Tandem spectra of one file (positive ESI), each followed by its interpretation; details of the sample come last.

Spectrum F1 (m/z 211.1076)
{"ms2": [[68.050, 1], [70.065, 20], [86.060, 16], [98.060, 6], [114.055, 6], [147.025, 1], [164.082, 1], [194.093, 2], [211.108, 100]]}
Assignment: [M+H]+ of C10H14N2O3; a weak lead is Cyclic-Pro-hyp, O=C1C2CC(O)CN2C(=O)C2CCCN12 or something close to it. Confidence 0.61. Retention 6.6 min.
Assigned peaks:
70.065 C4H8N+
86.060 C4H8NO+
98.060 C5H8NO+
114.055 C5H8NO2+ (loss of C5H7NO)
211.108 C10H15N2O3+ precursor
Possible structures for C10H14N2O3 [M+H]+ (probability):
Cyclic-Pro-hyp, O=C1C2CC(O)CN2C(=O)C2CCCN12 0.61
something else 0.39

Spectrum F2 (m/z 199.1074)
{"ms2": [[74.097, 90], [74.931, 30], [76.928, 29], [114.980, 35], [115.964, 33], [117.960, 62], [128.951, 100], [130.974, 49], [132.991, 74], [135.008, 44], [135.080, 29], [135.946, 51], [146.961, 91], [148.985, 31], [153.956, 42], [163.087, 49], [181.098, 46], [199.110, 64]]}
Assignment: Precursor loses 2 H2O to 163.087. Small ions: 135.080 C9H11O+, 74.097 C4H12N+. Retention 6.6 min.

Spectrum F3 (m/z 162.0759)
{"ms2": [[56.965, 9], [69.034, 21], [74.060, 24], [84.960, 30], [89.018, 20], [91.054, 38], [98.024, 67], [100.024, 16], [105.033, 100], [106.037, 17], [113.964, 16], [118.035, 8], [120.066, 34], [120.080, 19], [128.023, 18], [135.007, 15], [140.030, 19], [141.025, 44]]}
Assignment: C6H12NO4+; most likely C6H11NO4 as [M+H]+. No structure assigned. Some main peaks are unassigned, so the spectrum may be mixed. Retention 6.7 min.

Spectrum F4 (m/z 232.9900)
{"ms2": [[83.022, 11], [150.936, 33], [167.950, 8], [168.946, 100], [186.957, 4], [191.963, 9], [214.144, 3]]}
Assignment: Reads as inorganic or metal-containing ion. Confidence 0.80. Retention 6.5 min.

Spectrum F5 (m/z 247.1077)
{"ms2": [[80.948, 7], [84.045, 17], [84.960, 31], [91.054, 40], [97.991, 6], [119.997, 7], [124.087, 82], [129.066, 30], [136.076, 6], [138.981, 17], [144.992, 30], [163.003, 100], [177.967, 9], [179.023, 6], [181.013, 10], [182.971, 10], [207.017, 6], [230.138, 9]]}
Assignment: Ion formula C13H15N2O3+; adduct and structure open. Retention 6.6 min.

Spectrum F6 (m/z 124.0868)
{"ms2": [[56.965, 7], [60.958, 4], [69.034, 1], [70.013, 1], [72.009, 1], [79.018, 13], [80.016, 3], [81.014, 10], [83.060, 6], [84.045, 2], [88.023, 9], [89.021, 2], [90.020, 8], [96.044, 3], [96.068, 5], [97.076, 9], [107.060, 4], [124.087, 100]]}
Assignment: Ion formula C6H10N3+; adduct and structure open. Retention 6.6 min.

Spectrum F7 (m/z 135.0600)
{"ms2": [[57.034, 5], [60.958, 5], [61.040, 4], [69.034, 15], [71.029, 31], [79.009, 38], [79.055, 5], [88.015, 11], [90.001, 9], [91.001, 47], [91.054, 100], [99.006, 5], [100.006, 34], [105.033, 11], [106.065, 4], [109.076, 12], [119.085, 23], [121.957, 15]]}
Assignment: Small ions: 57.034 C3H5O+. Retention 6.7 min.

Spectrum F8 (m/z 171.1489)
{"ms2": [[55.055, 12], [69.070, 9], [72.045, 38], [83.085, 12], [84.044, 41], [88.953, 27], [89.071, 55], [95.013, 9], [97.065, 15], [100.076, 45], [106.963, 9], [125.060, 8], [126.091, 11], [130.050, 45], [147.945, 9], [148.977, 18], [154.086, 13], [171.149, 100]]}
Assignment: C9H19N2O+; most likely C9H18N2O as [M+H]+. No structure assigned. Confidence 0.89. Retention 6.7 min.
Assigned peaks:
55.055 C4H7+
69.070 C5H9+
72.045 C3H6NO+ (loss of C6H13N)
83.085 C6H11+ (loss of C3H8N2O)
84.044 C4H6NO+ (loss of C5H13N)
89.071 C3H9N2O+ (loss of C6H10)
97.065 C6H9O+ (loss of C3H10N2)
100.076 C5H10NO+ (loss of C4H9N)
126.091 C7H12NO+ (loss of C2H7N)
171.149 C9H19N2O+ precursor
Possible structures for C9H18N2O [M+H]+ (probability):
3-Cyclohexyl-1,1-dimethylurea, CN(C)C(=O)NC1CCCCC1 0.12
something else 0.88

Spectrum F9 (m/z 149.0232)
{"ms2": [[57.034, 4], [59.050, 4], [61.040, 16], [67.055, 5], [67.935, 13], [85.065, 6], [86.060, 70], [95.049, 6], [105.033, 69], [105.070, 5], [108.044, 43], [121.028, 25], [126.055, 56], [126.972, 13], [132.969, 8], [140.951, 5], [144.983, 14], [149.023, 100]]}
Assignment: Tentative composition C8H5O3+. This scan alone may not settle the call. Retention 6.6 min.

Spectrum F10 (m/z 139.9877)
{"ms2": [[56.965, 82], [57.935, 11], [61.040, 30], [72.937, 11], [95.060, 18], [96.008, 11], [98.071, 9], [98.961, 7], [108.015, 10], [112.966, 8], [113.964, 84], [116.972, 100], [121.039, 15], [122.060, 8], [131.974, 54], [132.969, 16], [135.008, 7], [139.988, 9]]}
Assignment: Reads as inorganic or metal-containing ion. This scan alone may not settle the call. Confidence 0.78. Retention 6.7 min.

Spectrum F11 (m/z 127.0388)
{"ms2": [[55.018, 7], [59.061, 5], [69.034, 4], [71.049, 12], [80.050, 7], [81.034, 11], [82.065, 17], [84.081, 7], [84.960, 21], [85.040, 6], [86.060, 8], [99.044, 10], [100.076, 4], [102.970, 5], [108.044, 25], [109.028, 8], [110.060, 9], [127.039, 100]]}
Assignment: Precursor loses H2O to 109.028, CO to 99.044, CH2O2 to 81.034. Small ions: 109.028 C6H5O2+, 99.044 C5H7O2+, 85.040 C3H5N2O+, 81.034 C5H5O+, 71.049 C4H7O+, 69.034 C4H5O+, 55.018 C3H3O+. Retention 6.6 min.

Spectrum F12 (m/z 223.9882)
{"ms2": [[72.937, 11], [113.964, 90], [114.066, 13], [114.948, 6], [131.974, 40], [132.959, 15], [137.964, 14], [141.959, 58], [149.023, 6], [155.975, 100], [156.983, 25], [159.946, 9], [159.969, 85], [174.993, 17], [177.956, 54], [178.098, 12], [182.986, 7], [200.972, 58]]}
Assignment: Reads as inorganic or metal-containing ion. Confidence 0.80. Retention 6.6 min.

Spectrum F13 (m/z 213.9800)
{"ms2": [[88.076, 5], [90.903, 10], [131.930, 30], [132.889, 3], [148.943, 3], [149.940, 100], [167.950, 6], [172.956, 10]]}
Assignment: Reads as inorganic or metal-containing ion. Confidence 0.80. Retention 6.6 min.

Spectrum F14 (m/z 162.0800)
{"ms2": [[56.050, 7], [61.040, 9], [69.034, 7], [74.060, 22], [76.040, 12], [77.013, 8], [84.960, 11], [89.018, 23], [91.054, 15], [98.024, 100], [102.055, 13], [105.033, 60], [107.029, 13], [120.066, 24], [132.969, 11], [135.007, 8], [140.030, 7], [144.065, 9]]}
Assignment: Small ions: 91.054 C7H7+, 56.050 C3H6N+. Retention 6.5 min.

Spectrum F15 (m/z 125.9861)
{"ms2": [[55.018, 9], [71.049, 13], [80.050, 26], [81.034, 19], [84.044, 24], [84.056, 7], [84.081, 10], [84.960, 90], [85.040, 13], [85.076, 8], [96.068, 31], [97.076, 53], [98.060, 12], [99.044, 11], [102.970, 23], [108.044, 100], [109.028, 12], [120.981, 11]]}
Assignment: No confident match or formula. Retention 6.7 min.

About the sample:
Instrument: Q Exactive
This injection: method: C18 RP-UHPLC positive mode, Q Exactive; run type: blank
Study: SEED Grants - - Urine
